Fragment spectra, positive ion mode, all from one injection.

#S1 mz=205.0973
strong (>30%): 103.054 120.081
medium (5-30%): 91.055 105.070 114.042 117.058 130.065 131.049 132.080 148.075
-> Tentatively O=C1CNC(=O)C(Cc2ccccc2)N1 or a related isomer (C11H12N2O2, [M+H]+). Likely class: Carboxylic acids and derivatives. tR 109 s.
Ranked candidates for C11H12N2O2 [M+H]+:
- O=C1CNC(=O)C(Cc2ccccc2)N1 54%
- something else 46%
Fragment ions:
- 148.075 = C9H10NO+ loss of C2H3NO
- 131.049 = C9H7O+ loss of C2H6N2O
- 130.065 = C9H8N+ loss of C2H5NO2
- 120.081 = C8H10N+ loss of C3H3NO2
- 117.058 = C8H7N+•
- 105.070 = C8H9+ loss of C3H4N2O2
- 103.054 = C8H7+ loss of C3H6N2O2
- 91.055 = C7H7+ loss of C4H6N2O2

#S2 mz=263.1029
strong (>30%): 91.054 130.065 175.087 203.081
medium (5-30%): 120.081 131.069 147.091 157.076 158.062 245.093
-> [M+H]+ of C13H14N2O4; probably O=C(O)CC1NC(=O)C(Cc2ccccc2)NC1=O or a near isomer. Likely class: Carboxylic acids and derivatives. tR 142 s.
Ranked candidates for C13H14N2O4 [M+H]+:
- O=C(O)CC1NC(=O)C(Cc2ccccc2)NC1=O 70%
- 6-amino-3-benzyl-1,4-oxazocane-2,5,8-trione, NC1CC(=O)OC(=O)C(Cc2ccccc2)NC1=O 4%
- something else 26%
Fragment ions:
- 245.093 = C13H13N2O3+ loss of H2O
- 203.081 = C11H11N2O2+ loss of C2H4O2
- 175.087 = C10H11N2O+ loss of C3H4O3
- 157.076 = C10H9N2+ loss of C3H6O4
- 147.091 = C9H11N2+ loss of C4H4O4
- 130.065 = C9H8N+ loss of C4H7NO4
- 120.081 = C8H10N+ loss of C5H5NO4
- 91.054 = C7H7+ loss of C6H8N2O4

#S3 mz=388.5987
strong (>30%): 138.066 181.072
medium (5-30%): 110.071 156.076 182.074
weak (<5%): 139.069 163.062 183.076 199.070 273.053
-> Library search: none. Formula: undetermined. Low-mass fragments fit 138.066 C6H8N3O+, 110.071 C5H8N3+. tR 51 s.

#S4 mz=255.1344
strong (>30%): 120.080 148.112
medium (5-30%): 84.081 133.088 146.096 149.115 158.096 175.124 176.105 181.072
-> C12H19N2O4+; most likely C12H18N2O4 as [M+H]+. No structure assigned. tR 64 s.
Ranked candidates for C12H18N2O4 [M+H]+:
- pyrraline, NC(CCCCn1c(C=O)ccc1CO)C(=O)O 30%
- something else 70%
Fragment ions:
- 175.124 = C11H15N2+ loss of CH4O4
- 158.096 = C11H12N+ loss of CH7NO4
- 148.112 = C10H14N+ loss of C2H5NO4
- 146.096 = C10H12N+ loss of C2H7NO4
- 120.080 = C8H10N+ loss of C4H9NO4
- 84.081 = C5H10N+ loss of C7H9NO4

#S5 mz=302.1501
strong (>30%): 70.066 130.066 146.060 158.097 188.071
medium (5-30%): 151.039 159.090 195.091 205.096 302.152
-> Tentatively prolyltryptophan, O=C(O)C(Cc1c[nH]c2ccccc12)NC(=O)C1CCCN1 or a related isomer (C16H19N3O3, [M+H]+). Likely class: Carboxylic acids and derivatives. tR 147 s.
Ranked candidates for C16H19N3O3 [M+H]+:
- prolyltryptophan, O=C(O)C(Cc1c[nH]c2ccccc12)NC(=O)C1CCCN1 62%
- something else 38%
Fragment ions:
- 302.152 = precursor
- 188.071 = C11H10NO2+ loss of C5H10N2O
- 158.097 = C11H12N+ loss of C5H8N2O3
- 151.039 = C8H7O3+ loss of C8H13N3
- 146.060 = C9H8NO+ loss of C7H12N2O2
- 130.066 = C9H8N+ loss of C7H12N2O3
- 70.066 = C4H8N+

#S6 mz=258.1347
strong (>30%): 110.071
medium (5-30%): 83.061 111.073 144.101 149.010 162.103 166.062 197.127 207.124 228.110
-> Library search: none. Tentative formulas, best first: C13H16N5O+ (59% of fragment height). Low-mass fragments fit 162.103 C9H12N3+, 110.071 C5H8N3+. Possible markers: 110.071 (histidine immonium). tR 111 s.

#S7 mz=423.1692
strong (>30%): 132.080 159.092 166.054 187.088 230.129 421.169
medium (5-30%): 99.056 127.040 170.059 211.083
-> C19H27N4O5S+; most likely C19H26N4O5S as [M+H]+. No structure assigned. tR 105 s.
Ranked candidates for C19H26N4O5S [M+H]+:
- CC(N)C(=O)NC(Cc1c[nH]c2ccccc12)C(=O)NC(CCS(C)=O)C(=O)O (in silico) 22%
- something else 78%
Fragment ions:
- 230.129 = C13H16N3O+ loss of C6H11NO4S
- 211.083 = C8H11N4O3+
- 187.088 = C11H11N2O+
- 166.054 = C5H12NO3S+
- 159.092 = C10H11N2+
- 132.080 = C9H10N+
- 99.056 = C4H7N2O+

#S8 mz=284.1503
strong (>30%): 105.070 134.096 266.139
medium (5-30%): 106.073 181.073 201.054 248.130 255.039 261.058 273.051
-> C14H22NO5+; most likely C14H21NO5 as [M+H]+. No structure assigned. A better scan would help confirm this. tR 59 s.
Ranked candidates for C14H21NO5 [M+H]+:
- 3,4,5,6-tetrahydroxy-2-(2-phenylethylamino)hexanal, O=CC(NCCc1ccccc1)C(O)C(O)C(O)CO 13%
- OCC1OC(O)(CNCCc2ccccc2)C(O)C1O (in silico) 5%
- OC1COC(O)(CNCCc2ccccc2)C(O)C1O (in silico) 5%
- OCC1(O)OC(CNCCc2ccccc2)C(O)C1O 3%
- something else 74%
Fragment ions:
- 266.139 = C14H20NO4+ loss of H2O
- 181.073 = C9H11NO3+•
- 134.096 = C9H12N+ loss of C5H10O5
- 105.070 = C8H9+ loss of C6H13NO5

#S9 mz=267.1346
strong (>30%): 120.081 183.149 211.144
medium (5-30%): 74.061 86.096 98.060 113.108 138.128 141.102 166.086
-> C13H19N2O4+; most likely C13H18N2O4 as [M+H]+. No structure assigned. tR 78 s.
Ranked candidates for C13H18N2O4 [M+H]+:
- H-Thr-Phe-OH, CC(O)C(N)C(=O)NC(Cc1ccccc1)C(=O)O 21%
- something else 79%
Fragment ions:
- 211.144 = C11H19N2O2+ loss of C2O2
- 183.149 = C10H19N2O+ loss of C3O3
- 166.086 = C9H12NO2+ loss of C4H7NO2
- 141.102 = C7H13N2O+ loss of C6H6O3
- 138.128 = C9H16N+ loss of C4H3NO4
- 120.081 = C8H10N+ loss of C5H9NO4
- 113.108 = C6H13N2+ loss of C7H6O4
- 98.060 = C5H8NO+ loss of C8H11NO3
- 86.096 = C5H12N+ loss of C8H7NO4

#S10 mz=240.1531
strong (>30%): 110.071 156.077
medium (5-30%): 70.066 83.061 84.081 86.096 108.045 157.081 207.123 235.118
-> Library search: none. Formula: undetermined. Low-mass fragments fit 110.071 C5H8N3+, 84.081 C5H10N+, 70.066 C4H8N+. Possible markers: 110.071 (histidine immonium). tR 118 s.

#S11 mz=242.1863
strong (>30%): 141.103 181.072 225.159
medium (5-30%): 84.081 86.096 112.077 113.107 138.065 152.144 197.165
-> Tentative composition C12H24N3O2+. tR 49 s.

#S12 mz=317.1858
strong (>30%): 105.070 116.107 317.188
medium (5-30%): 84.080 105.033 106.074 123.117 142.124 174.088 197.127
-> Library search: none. Tentative formulas, best first: C18H25N2O3+ (57% of fragment height). Low-mass fragments fit 123.117 C9H15+, 116.107 C6H14NO+, 105.070 C8H9+. tR 132 s.

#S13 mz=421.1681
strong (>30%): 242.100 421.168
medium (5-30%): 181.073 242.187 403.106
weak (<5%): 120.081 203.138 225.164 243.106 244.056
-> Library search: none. Formula: undetermined. Low-mass fragments fit 120.081 C8H10N+. tR 42 s.

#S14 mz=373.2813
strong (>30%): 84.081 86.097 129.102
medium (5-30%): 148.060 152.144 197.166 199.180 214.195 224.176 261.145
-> Tentatively Leu-Lys-Leu, CC(C)CC(N)C(=O)NC(CCCCN)C(=O)NC(CC(C)C)C(=O)O or a related isomer (C18H36N4O4, [M+H]+). tR 132 s.
Fragment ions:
- 224.176 = C12H22N3O+ loss of C6H15NO3
- 199.180 = C11H23N2O+ loss of C7H14N2O3
- 197.166 = C11H21N2O+ loss of C7H16N2O3
- 152.144 = C10H18N+
- 129.102 = C6H13N2O+
- 86.097 = C5H12N+
- 84.081 = C5H10N+

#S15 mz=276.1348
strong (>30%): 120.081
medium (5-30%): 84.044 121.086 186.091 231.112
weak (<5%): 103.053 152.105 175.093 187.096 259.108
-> Tentatively Cyclo(S-Phe-S-Gln), NC(=O)CCC1NC(=O)C(Cc2ccccc2)NC1=O or a related isomer (C14H17N3O3, [M+H]+). tR 100 s.
Ranked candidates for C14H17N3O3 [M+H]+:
- Cyclo(S-Phe-S-Gln), NC(=O)CCC1NC(=O)C(Cc2ccccc2)NC1=O 66%
- something else 34%
Fragment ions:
- 231.112 = C13H15N2O2+ loss of CH3NO
- 186.091 = C12H12NO+ loss of C2H6N2O2
- 120.081 = C8H10N+ loss of C6H8N2O3
- 84.044 = C4H6NO+ loss of C10H12N2O2

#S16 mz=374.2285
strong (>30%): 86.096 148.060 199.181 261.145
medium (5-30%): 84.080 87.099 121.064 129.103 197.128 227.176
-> Tentatively Ile-Ile-Glu, CCC(C)C(N)C(=O)NC(C(=O)NC(CCC(=O)O)C(=O)O)C(C)CC or a related isomer (C17H31N3O6, [M+H]+). tR 128 s.
Ranked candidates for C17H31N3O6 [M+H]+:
- Ile-Ile-Glu, CCC(C)C(N)C(=O)NC(C(=O)NC(CCC(=O)O)C(=O)O)C(C)CC 16%
- Leu-Leu-Glu, CC(C)CC(N)C(=O)NC(CC(C)C)C(=O)NC(CCC(=O)O)C(=O)O 10%
- Ile-Leu-Glu, CCC(C)C(N)C(=O)NC(CC(C)C)C(=O)NC(CCC(=O)O)C(=O)O 7%
- Leu-Ile-Glu, CCC(C)C(NC(=O)C(N)CC(C)C)C(=O)NC(CCC(=O)O)C(=O)O 5%
- something else 62%
Fragment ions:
- 261.145 = C11H21N2O5+ loss of C6H11NO
- 227.176 = C12H23N2O2+ loss of C5H9NO4
- 199.181 = C11H23N2O+ loss of C6H9NO5
- 197.128 = C10H17N2O2+ loss of C7H15NO4
- 148.060 = C5H10NO4+
- 129.103 = C6H13N2O+
- 121.064 = C8H9O+
- 86.096 = C5H12N+
- 84.080 = C5H10N+

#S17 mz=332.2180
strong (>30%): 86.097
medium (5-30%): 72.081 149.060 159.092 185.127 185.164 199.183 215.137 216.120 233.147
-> C15H30N3O5+; most likely C15H29N3O5 as [M+H]+. No structure assigned. tR 79 s.
Ranked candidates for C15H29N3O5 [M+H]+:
- Leu-Val-Thr, CC(C)CC(N)C(=O)NC(C(=O)NC(C(=O)O)C(C)O)C(C)C 16%
- Leu-Ile-Ser, CCC(C)C(NC(=O)C(N)CC(C)C)C(=O)NC(CO)C(=O)O 6%
- Leu-Leu-Ser, CC(C)CC(N)C(=O)NC(CC(C)C)C(=O)NC(CO)C(=O)O 4%
- Val-Ile-Thr, CCC(C)C(NC(=O)C(N)C(C)C)C(=O)NC(C(=O)O)C(C)O 4%
- something else 70%
Fragment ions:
- 185.164 = C10H21N2O+ loss of C5H9NO4
- 159.092 = C10H11N2+ loss of C5H19NO5
- 149.060 = C9H9O2+ loss of C6H21N3O3
- 86.097 = C5H12N+
- 72.081 = C4H10N+

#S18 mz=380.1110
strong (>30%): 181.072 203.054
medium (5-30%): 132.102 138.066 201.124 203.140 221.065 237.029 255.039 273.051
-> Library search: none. Formula: undetermined. Low-mass fragments fit 138.066 C6H8N3O+, 132.102 C6H14NO2+. tR 45 s.

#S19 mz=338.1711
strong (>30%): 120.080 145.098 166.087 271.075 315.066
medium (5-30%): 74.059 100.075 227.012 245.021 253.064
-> C16H24N3O5+; most likely C16H23N3O5 as [M+H]+. No structure assigned. tR 124 s.

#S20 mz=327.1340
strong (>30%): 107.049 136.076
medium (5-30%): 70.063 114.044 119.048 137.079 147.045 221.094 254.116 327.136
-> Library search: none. Formula: undetermined. Low-mass fragments fit 136.076 C8H10NO+, 107.049 C7H7O+. Possible markers: 136.076 (tyrosine immonium). tR 139 s.

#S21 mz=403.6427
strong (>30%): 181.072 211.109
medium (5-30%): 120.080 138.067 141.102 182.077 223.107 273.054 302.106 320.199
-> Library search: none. Formula: undetermined. Low-mass fragments fit 141.102 C7H13N2O+, 120.080 C8H10N+. tR 59 s.

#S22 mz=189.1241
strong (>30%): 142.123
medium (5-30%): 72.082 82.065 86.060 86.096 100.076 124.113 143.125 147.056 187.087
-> Ion formula C8H17N2O3+; adduct and structure open. A better scan would help confirm this. tR 27 s.

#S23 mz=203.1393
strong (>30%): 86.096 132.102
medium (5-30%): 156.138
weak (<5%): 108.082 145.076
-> C9H19N2O3+; most likely C9H18N2O3 as [M+H]+. No structure assigned. Likely class: Carboxylic acids and derivatives. tR 43 s.
Ranked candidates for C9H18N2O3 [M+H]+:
- Ala-Ile, CCC(C)C(NC(=O)C(C)N)C(=O)O 43%
- Ala-Leu, CC(C)CC(NC(=O)C(C)N)C(=O)O 13%
- 2-(3-aminopropanoylamino)-3-methylpentanoic acid, CCC(C)C(NC(=O)CCN)C(=O)O 3%
- something else 41%
Fragment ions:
- 132.102 = C6H14NO2+ loss of C3H5NO
- 108.082 = C7H10N+ loss of C2H9NO3
- 86.096 = C5H12N+ loss of C4H7NO3

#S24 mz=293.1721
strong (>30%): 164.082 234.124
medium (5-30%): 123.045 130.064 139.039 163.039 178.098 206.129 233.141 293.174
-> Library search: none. Formula: undetermined. tR 123 s.

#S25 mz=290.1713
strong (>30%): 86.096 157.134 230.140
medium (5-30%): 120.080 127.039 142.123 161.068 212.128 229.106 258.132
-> Tentative composition C12H24N3O5+. tR 26 s.
Ranked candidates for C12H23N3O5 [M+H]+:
- Ile-Ala-Ser, CCC(C)C(N)C(=O)NC(C)C(=O)NC(CO)C(=O)O 8%
- Leu-Ala-Ser, CC(C)CC(N)C(=O)NC(C)C(=O)NC(CO)C(=O)O 5%
- Leu-Ser-Ala, CC(C)CC(N)C(=O)NC(CO)C(=O)NC(C)C(=O)O 4%
- something else 83%
Fragment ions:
- 229.106 = C9H15N3O4+•
- 212.128 = C11H18NO3+ loss of CH6N2O2
- 157.134 = C8H17N2O+ loss of C4H7NO4
- 142.123 = C8H16NO+ loss of C4H8N2O4
- 127.039 = C6H7O3+ loss of C6H17N3O2
- 120.080 = C8H10N+ loss of C4H14N2O5
- 86.096 = C5H12N+

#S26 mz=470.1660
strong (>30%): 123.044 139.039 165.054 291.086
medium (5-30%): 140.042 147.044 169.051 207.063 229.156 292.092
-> Tentatively Catechin 7-O-glucopyranoside, OCC1OC(Oc2cc(O)c3c(c2)OC(c2ccc(O)c(O)c2)C(O)C3)C(O)C(O)C1O or a related isomer (C21H24O11, [M+NH4]+). Likely class: Flavonoids. tR 133 s.
Ranked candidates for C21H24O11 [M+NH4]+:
- Catechin 7-O-glucopyranoside, OCC1OC(Oc2cc(O)c3c(c2)OC(c2ccc(O)c(O)c2)C(O)C3)C(O)C(O)C1O 38%
- Catechin 3-O-glucose, OCC1OC(OC2Cc3c(O)cc(O)cc3OC2c2ccc(O)c(O)c2)C(O)C(O)C1O 11%
- Catechin-5-O-glucoside, OCC1OC(Oc2cc(O)cc3c2CC(O)C(c2ccc(O)c(O)c2)O3)C(O)C(O)C1O 10%
- Catechin 3'-glucoside, OCC1OC(Oc2cc(C3Oc4cc(O)cc(O)c4CC3O)ccc2O)C(O)C(O)C1O 4%
- Catechin 4'-O-glucopyranoside, OCC1OC(Oc2ccc(C3Oc4cc(O)cc(O)c4CC3O)cc2O)C(O)C(O)C1O 4%
- something else 33%
Fragment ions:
- 291.086 = C15H15O6+ loss of C6H13NO5
- 165.054 = C9H9O3+
- 147.044 = C9H7O2+
- 139.039 = C7H7O3+
- 123.044 = C7H7O2+

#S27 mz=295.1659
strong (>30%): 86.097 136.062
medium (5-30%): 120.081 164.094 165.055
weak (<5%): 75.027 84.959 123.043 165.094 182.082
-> Ion formula C15H23N2O4+; adduct and structure open. A better scan would help confirm this. tR 88 s.

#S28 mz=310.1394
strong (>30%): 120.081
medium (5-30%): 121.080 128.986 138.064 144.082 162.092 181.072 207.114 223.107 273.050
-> [M+H]+ of C14H19N3O5; probably Ser-Phe-Gly, NC(CO)C(=O)NC(Cc1ccccc1)C(=O)NCC(=O)O or a near isomer. Likely class: Polypeptides. tR 71 s.
Ranked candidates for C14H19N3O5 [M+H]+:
- Ser-Phe-Gly, NC(CO)C(=O)NC(Cc1ccccc1)C(=O)NCC(=O)O 72%
- something else 28%
Fragment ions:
- 223.107 = C11H15N2O3+ loss of C3H5NO2
- 207.114 = C11H15N2O2+ loss of C3H5NO3
- 162.092 = C10H12NO+ loss of C4H8N2O4
- 144.082 = C10H10N+ loss of C4H10N2O5
- 120.081 = C8H10N+ loss of C6H10N2O5

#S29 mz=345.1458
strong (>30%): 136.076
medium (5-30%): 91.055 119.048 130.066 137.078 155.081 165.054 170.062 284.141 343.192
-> Tentatively Tyr-Tyr, NC(Cc1ccc(O)cc1)C(=O)NC(Cc1ccc(O)cc1)C(=O)O or a related isomer (C18H20N2O5, [M+H]+). tR 84 s.
Ranked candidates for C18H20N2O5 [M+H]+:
- Tyr-Tyr, NC(Cc1ccc(O)cc1)C(=O)NC(Cc1ccc(O)cc1)C(=O)O 64%
- something else 36%
Fragment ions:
- 165.054 = C9H9O3+ loss of C9H12N2O2
- 155.081 = C7H11N2O2+ loss of C11H10O3
- 136.076 = C8H10NO+
- 130.066 = C9H8N+
- 119.048 = C8H7O+
- 91.055 = C7H7+

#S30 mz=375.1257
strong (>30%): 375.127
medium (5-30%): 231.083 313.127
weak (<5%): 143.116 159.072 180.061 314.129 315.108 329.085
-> C14H24NaO10+; most likely C14H24O10 as [M+Na]+. No structure assigned. tR 102 s.
Ranked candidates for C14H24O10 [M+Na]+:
- CCOC1OC(COC(=O)CC(C)(O)CC(=O)O)C(O)C(O)C1O 46%
- CCOC1OC(CO)C(OC(=O)CC(C)(O)CC(=O)O)C(O)C1O 11%
- something else 43%
Fragment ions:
- 375.127 = precursor
- 329.085 = C12H18NaO9+ loss of C2H6O
- 315.108 = C14H19O8+ loss of H5NaO2
- 313.127 = C13H22NaO7+ loss of CH2O3

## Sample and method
Source given for the study: food metagenome
Acquired on: maXis
Study design: Untargeted LC-MS/MS metabolomics of simple and complex foods extracted in ethanol, part of a global food survey (plate 1). Samples were run at different dilutions alongside solvent blanks and standard mixes.
Preparation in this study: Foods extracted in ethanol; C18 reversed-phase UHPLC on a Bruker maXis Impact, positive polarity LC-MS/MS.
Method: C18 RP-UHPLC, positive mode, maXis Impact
Dose: 1x dilution
Extract: ethanol
Material: food
Study: FOOD Project - Plate 1
